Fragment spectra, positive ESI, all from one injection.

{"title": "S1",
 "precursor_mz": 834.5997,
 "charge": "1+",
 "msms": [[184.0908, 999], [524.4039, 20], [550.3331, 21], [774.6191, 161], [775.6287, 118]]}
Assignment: Ion formula probably C48H85NO8P+. Some main peaks are unassigned, so the spectrum may be mixed. Observed at 1210 s.

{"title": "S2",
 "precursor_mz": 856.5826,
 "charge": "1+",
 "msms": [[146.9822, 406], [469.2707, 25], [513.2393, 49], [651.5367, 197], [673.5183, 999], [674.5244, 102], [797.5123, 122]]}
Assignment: A weak lead: PC 40:6, C48H84NO8P, [M+Na]+. Observed at 1215 s.

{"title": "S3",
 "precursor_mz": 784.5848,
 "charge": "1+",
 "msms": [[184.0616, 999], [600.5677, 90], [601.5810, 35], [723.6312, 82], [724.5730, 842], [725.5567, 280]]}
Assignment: Ion formula probably C44H83NO8P+. A better scan would help confirm this. Observed at 1217 s.

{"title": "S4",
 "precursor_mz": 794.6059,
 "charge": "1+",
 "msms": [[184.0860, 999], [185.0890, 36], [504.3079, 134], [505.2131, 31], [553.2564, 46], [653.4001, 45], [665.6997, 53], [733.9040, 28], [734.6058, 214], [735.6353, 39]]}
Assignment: Likely formula C46H84NO7P ([M+H]+, ion C46H85NO7P+). A better scan would help confirm this. Observed at 1225 s.

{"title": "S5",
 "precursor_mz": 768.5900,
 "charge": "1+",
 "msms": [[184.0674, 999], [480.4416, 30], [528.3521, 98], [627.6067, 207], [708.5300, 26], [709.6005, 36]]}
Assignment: Ion formula probably C44H83NO7P+. Some main peaks are unassigned, so the spectrum may be mixed. Observed at 1231 s.

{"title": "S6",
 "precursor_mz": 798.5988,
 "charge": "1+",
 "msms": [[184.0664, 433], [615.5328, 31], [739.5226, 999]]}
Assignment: Ion formula probably C43H86NNaO8P+. Observed at 1231 s.

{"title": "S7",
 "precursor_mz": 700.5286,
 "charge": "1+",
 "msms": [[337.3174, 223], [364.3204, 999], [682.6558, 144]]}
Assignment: Ion formula probably C39H75NO7P+. Class: Glycerophospholipids. A better scan would help confirm this. Observed at 1233 s.

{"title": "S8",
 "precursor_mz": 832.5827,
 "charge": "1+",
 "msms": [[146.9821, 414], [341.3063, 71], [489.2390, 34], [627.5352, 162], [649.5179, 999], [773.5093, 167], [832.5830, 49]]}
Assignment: A weak lead: PC 38:4, C46H84NO8P, [M+Na]+. Observed at 1241 s.

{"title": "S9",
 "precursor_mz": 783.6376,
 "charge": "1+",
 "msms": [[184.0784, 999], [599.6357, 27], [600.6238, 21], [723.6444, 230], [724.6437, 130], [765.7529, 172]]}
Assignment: Ion formula probably C45H88N2O6P+. Some main peaks are unassigned, so the spectrum may be mixed. Observed at 1243 s.

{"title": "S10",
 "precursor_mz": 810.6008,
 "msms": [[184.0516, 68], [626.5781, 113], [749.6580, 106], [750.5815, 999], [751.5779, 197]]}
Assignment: Likely formula C46H84NO8P ([M+H]+, ion C46H85NO8P+). A better scan would help confirm this. Observed at 1256 s.

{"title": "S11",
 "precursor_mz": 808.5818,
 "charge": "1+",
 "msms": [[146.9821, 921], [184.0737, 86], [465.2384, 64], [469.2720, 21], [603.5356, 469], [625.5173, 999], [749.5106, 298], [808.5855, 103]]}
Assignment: Likely formula C44H84NO8P ([M+Na]+, ion C44H84NNaO8P+). Class: Glycerophospholipids. Observed at 1260 s.

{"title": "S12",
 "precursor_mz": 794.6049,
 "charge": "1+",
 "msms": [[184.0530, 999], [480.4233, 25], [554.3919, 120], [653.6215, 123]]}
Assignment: A weak lead: PC O-38:5, C46H84NO7P, [M+H]+. A better scan would help confirm this. Observed at 1262 s.

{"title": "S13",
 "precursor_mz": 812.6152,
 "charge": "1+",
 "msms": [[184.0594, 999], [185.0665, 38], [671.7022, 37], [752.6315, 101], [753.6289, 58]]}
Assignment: The ion is C46H87NO8P+. A better scan would help confirm this. Observed at 1264 s.

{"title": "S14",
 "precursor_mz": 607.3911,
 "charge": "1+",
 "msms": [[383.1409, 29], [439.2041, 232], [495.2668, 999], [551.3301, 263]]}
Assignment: Likely formula C38H55O4P ([M+H]+, ion C38H56O4P+). Observed at 1270 s.
Chance of each structure for C38H55O4P [M+H]+: CC(C)(C)c1ccc(OP(=O)(Oc2ccc(C(C)(C)C)cc2C(C)(C)C)Oc2ccc(C(C)(C)C)cc2C(C)(C)C)cc1 (in silico), p=0.16 | (2-tert-butylphenyl) bis(2,4-ditert-butylphenyl) phosphate, CC(C)(C)c1ccc(OP(=O)(Oc2ccccc2C(C)(C)C)Oc2ccc(C(C)(C)C)cc2C(C)(C)C)c(C(C)(C)C)c1, p=0.04 | other, p=0.80

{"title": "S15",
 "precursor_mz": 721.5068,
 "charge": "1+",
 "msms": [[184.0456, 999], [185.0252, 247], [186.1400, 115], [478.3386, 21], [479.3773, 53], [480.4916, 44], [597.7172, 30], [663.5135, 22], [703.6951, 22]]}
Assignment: Ion formula probably C38H73O12+. A better scan would help confirm this. Some main peaks are unassigned, so the spectrum may be mixed. Observed at 1277 s.

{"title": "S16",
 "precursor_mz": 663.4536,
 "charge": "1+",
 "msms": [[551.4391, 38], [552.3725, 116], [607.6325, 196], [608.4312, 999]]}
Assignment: The ion is C42H64O4P+. A better scan would help confirm this. Observed at 1277 s.

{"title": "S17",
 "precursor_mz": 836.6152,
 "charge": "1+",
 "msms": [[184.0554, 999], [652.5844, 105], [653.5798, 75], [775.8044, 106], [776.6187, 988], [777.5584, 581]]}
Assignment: Ion formula probably C48H87NO8P+. A better scan would help confirm this. Some main peaks are unassigned, so the spectrum may be mixed. Observed at 1279 s.

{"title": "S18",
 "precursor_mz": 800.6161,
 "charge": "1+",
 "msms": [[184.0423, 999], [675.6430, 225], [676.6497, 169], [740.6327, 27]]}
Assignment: Ion formula probably C45H87NO8P+. Observed at 1285 s.

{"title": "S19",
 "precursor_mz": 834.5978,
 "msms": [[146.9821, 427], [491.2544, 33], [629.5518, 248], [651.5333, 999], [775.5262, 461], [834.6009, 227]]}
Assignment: Ion formula probably C46H86NNaO8P+. Observed at 1288 s.

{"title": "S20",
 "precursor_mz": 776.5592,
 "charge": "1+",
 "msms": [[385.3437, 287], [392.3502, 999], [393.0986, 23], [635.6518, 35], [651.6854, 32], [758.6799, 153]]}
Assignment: The ion is C45H79NO7P+. A better scan would help confirm this. Observed at 1291 s.

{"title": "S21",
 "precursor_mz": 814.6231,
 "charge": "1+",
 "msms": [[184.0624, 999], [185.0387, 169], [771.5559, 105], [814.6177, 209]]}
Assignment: Ion formula probably C46H87NO8P+. The selected precursor is its M+2 isotope peak. Observed at 1296 s.

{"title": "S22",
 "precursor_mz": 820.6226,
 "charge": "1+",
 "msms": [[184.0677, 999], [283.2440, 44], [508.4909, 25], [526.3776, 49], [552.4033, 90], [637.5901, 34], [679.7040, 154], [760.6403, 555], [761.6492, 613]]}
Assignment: The ion is C48H87NO7P+. Observed at 1296 s.

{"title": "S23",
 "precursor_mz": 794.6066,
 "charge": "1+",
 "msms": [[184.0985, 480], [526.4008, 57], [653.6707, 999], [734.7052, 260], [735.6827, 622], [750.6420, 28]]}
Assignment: Ion formula probably C46H85NO7P+. Some main peaks are unassigned, so the spectrum may be mixed. Observed at 1298 s.

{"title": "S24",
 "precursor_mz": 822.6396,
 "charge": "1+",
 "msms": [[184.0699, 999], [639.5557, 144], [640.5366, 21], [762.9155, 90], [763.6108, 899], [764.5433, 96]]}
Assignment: Ion formula probably C48H89NO7P+. A better scan would help confirm this. Observed at 1302 s.

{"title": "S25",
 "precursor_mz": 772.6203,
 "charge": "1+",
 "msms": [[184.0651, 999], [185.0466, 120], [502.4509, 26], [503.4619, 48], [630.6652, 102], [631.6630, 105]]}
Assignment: Ion formula probably C44H87NO7P+. Observed at 1304 s.

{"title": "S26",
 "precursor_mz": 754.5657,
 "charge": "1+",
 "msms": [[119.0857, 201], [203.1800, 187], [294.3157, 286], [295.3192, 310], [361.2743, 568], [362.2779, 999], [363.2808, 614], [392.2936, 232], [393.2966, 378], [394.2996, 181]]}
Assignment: Low-mass fragments fit 119.0857 C9H11+. Observed at 1312 s.

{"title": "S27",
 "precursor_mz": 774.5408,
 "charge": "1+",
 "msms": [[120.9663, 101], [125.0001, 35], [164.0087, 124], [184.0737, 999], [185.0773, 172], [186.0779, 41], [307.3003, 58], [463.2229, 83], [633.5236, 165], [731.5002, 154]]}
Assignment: Ion formula probably C43H78NNaO7P+. A better scan would help confirm this. Observed at 1315 s.

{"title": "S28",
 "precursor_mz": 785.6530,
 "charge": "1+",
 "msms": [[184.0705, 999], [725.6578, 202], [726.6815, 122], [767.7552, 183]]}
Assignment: Ion formula probably C45H90N2O6P+. Observed at 1317 s.

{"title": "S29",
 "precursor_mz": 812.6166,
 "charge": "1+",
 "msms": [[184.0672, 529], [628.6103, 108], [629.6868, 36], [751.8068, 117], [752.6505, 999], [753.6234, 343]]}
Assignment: Ion formula probably C46H87NO8P+. Some main peaks are unassigned, so the spectrum may be mixed. Observed at 1317 s.

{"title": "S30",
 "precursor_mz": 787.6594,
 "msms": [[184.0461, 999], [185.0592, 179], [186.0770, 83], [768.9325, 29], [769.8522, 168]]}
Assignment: Ion formula probably C45H90N2O6P+. The selected precursor is its M+2 isotope peak. Observed at 1319 s.

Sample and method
Source: Homo sapiens
MS platform: LTQ Velos ETD
Clinical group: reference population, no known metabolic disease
Material: blood plasma
Method: LC-MS/MS lipidomics positive mode
Data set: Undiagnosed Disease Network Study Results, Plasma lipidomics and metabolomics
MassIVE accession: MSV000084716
